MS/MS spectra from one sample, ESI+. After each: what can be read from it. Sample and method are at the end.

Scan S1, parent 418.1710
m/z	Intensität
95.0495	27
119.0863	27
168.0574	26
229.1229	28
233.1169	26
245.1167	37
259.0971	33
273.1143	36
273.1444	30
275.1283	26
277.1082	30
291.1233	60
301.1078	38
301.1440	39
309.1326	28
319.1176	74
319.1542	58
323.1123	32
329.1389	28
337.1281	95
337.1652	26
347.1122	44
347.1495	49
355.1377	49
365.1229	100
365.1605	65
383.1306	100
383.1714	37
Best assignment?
C18H28NO10+; most likely C18H24O10 as [M+NH4]+. No structure assigned. Eluted at 4.3 min.
Annotated peaks: m/z 365.1229 C18H21O8+ loss of 2 H2O + NH3; m/z 347.1122 C18H19O7+ loss of H9NO3; m/z 337.1281 C17H21O7+ loss of CH7NO3; m/z 323.1123 C16H19O7+ loss of C2H9NO3; m/z 319.1176 C17H19O6+ loss of CH9NO4; m/z 301.1078 C17H17O5+; m/z 291.1233 C16H19O5+; m/z 277.1082 C15H17O5+; m/z 275.1283 C16H19O4+; m/z 259.0971 C15H15O4+; m/z 245.1167 C15H17O3+; m/z 233.1169 C14H17O3+; m/z 229.1229 C15H17O2+; m/z 168.0574 C12H8O+•; m/z 119.0863 C9H11+; m/z 95.0495 C6H7O+

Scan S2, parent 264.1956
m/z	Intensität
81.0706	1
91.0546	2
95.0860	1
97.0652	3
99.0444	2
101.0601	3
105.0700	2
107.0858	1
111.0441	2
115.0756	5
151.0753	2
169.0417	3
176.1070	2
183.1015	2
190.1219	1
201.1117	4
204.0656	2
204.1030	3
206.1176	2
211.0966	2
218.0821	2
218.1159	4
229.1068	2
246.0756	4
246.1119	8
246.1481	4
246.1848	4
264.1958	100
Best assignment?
C16H26NO2+; most likely C16H25NO2 as [M+H]+. No structure assigned. Eluted at 4.4 min.

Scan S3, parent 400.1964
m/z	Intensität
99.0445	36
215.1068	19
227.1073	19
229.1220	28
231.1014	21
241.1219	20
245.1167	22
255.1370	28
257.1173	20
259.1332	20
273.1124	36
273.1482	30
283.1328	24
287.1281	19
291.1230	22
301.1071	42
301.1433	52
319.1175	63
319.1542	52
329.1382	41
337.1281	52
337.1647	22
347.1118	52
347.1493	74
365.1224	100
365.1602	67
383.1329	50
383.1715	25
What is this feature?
C19H30NO8+; most likely C19H26O8 as [M+NH4]+. No structure assigned. Eluted at 4.4 min.
Annotated peaks: m/z 383.1715 C19H27O8+ loss of NH3; m/z 365.1602 C19H25O7+ loss of H2O + NH3; m/z 347.1493 C19H23O6+ loss of 2 H2O + NH3; m/z 337.1647 C18H25O6+ loss of CH5NO2; m/z 337.1281 C17H21O7+ loss of C2H9NO; m/z 329.1382 C19H21O5+ loss of H9NO3; m/z 319.1542 C18H23O5+ loss of CH7NO3; m/z 319.1175 C17H19O6+ loss of C2H11NO2; m/z 301.1433 C18H21O4+ loss of CH9NO4; m/z 301.1071 C17H17O5+ loss of C2H13NO3; m/z 291.1230 C16H19O5+; m/z 287.1281 C17H19O4+; m/z 283.1328 C18H19O3+; m/z 273.1482 C17H21O3+; m/z 273.1124 C16H17O4+; m/z 259.1332 C16H19O3+; m/z 257.1173 C16H17O3+; m/z 241.1219 C16H17O2+; m/z 215.1068 C14H15O2+; m/z 99.0445 C5H7O2+

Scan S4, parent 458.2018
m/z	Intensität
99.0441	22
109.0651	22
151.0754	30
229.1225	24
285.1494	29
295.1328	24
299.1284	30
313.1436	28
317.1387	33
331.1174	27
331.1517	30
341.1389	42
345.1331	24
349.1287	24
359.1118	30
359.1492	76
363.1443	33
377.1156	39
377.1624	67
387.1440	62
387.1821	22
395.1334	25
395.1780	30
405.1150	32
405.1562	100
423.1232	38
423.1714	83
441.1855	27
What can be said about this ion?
Composition C21H32NO10+; not identified further. Eluted at 4.6 min.
Annotated peaks: m/z 395.1334 C19H23O9+ loss of C2H9NO; m/z 387.1440 C21H23O7+ loss of H9NO3; m/z 363.1443 C19H23O7+ loss of C2H9NO3; m/z 359.1492 C20H23O6+ loss of CH9NO4; m/z 349.1287 C18H21O7+; m/z 345.1331 C19H21O6+; m/z 341.1389 C20H21O5+; m/z 331.1174 C18H19O6+; m/z 317.1387 C18H21O5+; m/z 313.1436 C19H21O4+; m/z 299.1284 C18H19O4+; m/z 295.1328 C19H19O3+; m/z 285.1494 C18H21O3+; m/z 229.1225 C15H17O2+; m/z 151.0754 C9H11O2+; m/z 109.0651 C7H9O+; m/z 99.0441 C5H7O2+

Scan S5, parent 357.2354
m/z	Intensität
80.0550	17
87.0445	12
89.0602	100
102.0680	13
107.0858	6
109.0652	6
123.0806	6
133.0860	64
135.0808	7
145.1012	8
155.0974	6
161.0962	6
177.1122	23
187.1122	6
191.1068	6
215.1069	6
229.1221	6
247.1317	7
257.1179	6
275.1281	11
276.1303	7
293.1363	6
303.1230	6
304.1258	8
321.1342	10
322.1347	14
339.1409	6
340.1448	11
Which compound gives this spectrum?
Small ions: 145.1012 C11H13+, 135.0808 C9H11O+, 133.0860 C6H13O3+, 123.0806 C8H11O+, 109.0652 C7H9O+, 107.0858 C8H11+, 89.0602 C4H9O2+, 87.0445 C4H7O2+. Commonly read as 133.0860 (polyethylene glycol unit), 89.0602 (polyethylene glycol unit), though other structures fit. Eluted at 4.6 min.

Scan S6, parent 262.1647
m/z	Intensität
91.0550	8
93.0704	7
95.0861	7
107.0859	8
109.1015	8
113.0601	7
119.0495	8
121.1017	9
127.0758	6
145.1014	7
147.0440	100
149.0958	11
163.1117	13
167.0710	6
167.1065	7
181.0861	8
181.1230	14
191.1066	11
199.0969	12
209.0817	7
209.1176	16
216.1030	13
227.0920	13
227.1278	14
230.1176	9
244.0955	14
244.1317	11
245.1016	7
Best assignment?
C12H24NO5+; most likely C12H20O5 as [M+NH4]+. No structure assigned. Eluted at 4.6 min.

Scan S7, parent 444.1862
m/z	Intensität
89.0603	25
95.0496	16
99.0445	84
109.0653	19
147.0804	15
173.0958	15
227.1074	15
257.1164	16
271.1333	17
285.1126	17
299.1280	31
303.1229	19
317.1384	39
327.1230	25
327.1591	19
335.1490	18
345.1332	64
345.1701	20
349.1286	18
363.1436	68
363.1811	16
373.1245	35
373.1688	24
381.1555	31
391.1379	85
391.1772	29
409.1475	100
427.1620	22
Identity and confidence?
C20H30NO10+; most likely C20H26O10 as [M+NH4]+. No structure assigned. Eluted at 4.6 min.
Annotated peaks: m/z 381.1555 C19H25O8+ loss of CH5NO2; m/z 363.1436 C19H23O7+ loss of CH7NO3; m/z 349.1286 C18H21O7+ loss of C2H9NO3; m/z 345.1332 C19H21O6+ loss of CH9NO4; m/z 335.1490 C18H23O6+; m/z 327.1230 C19H19O5+; m/z 317.1384 C18H21O5+; m/z 303.1229 C17H19O5+; m/z 299.1280 C18H19O4+; m/z 285.1126 C17H17O4+; m/z 271.1333 C17H19O3+; m/z 227.1074 C15H15O2+; m/z 173.0958 C12H13O+; m/z 147.0804 C10H11O+; m/z 109.0653 C7H9O+; m/z 99.0445 C5H7O2+; m/z 95.0496 C6H7O+; m/z 89.0603 C4H9O2+

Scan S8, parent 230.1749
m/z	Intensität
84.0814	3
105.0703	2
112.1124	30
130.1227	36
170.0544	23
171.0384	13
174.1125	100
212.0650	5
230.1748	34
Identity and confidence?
[M+H]+ of C12H23NO3, probably Icaridin, CCC(C)OC(=O)N1CCCCC1CCO. Likely class: Piperidines. Eluted at 4.7 min.
Structure candidates for C12H23NO3 [M+H]+, most likely first: Icaridin, CCC(C)OC(=O)N1CCCCC1CCO 0.80; none of these 0.20
Annotated peaks: m/z 230.1748 precursor; m/z 174.1125 C8H16NO3+ (*OC(=O)N1CCCCC1CCO); m/z 130.1227 C7H16NO+ (*N1CCCCC1CCO); m/z 112.1124 C7H14N+

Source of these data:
Source given for the study: environmental samples
MS platform: Q Exactive
Preparation in this study: Seawater (400 mL) solid phase extraction on PPL cartridges, eluted with 100% methanol; reverse phase C18 LC-MS/MS on Q Exactive.
Material: seawater dissolved organic matter
Extract: solid phase extraction (PPL), methanol elution
Method: C18 reverse phase, Q Exactive
Depth (m): 10
Setting: nearshore
Project: DOM samples from Aruba 2019
Accession: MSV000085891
